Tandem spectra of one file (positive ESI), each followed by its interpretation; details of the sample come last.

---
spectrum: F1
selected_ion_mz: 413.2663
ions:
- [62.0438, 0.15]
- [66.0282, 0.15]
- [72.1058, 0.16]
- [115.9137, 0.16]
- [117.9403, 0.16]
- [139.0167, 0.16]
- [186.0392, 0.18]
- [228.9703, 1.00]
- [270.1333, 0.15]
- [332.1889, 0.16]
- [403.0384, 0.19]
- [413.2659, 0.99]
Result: Tentative composition C24H38NaO4+. This scan alone may not settle the call. Much of the strong signal is not assigned to this ion. It comes off at 1382 s. CE 23.

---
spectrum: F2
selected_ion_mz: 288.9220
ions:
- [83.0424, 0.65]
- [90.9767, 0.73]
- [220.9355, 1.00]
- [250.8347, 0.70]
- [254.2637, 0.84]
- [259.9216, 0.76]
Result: Likely inorganic or metal-containing ion. It comes off at 1375 s. CE 23.

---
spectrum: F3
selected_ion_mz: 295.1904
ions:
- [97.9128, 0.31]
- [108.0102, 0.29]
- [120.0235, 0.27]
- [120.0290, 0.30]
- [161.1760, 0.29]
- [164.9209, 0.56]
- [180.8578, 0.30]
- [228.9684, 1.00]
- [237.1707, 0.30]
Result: Tentative composition C17H27O4+. Another ion of the same compound would help confirm this. Much of the strong signal is not assigned to this ion. The spectrum may be mixed. It comes off at 1379 s. CE 23.

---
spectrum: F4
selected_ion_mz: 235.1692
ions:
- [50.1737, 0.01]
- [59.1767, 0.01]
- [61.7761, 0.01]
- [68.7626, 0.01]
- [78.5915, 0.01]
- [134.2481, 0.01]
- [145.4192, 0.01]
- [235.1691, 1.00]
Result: Tentative composition C15H23O2+. This scan alone may not settle the call. It comes off at 1375 s. CE 23.

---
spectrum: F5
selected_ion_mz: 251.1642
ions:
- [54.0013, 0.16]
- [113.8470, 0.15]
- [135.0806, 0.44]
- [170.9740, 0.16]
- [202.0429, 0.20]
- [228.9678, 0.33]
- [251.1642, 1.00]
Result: Tentative composition C15H23O3+. It comes off at 1382 s. CE 23.

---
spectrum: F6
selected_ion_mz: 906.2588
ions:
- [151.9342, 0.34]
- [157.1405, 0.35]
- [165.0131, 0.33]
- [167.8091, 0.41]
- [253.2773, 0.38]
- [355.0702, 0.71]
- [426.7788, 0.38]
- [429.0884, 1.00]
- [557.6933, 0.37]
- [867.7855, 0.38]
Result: Likely siloxane background ion. This scan alone may not settle the call. The spectrum may be mixed. It comes off at 1377 s. CE 23.

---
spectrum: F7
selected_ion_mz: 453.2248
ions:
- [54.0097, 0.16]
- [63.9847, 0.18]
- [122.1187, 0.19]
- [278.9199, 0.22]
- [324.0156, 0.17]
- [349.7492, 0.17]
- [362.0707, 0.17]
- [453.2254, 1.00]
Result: Tentative composition C25H34NaO6+. Another ion of the same compound would help confirm this. It comes off at 1381 s. CE 23.

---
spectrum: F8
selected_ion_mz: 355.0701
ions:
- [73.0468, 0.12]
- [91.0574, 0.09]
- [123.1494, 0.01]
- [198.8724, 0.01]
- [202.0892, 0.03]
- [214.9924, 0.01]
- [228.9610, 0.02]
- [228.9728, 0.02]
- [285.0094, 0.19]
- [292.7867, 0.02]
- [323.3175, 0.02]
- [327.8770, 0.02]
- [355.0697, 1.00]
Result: Likely siloxane background ion. It comes off at 1378 s. CE 23.

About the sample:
Species: Homo sapiens
Mass spectrometer: Thermo Orbitrap Exploris 240
Strain: HFF-hTERT fibroblasts
Time: 72 hours post infection
Treatment: HCMV infection (TB40/E-GFP)
Material: cultured fibroblast cells
Run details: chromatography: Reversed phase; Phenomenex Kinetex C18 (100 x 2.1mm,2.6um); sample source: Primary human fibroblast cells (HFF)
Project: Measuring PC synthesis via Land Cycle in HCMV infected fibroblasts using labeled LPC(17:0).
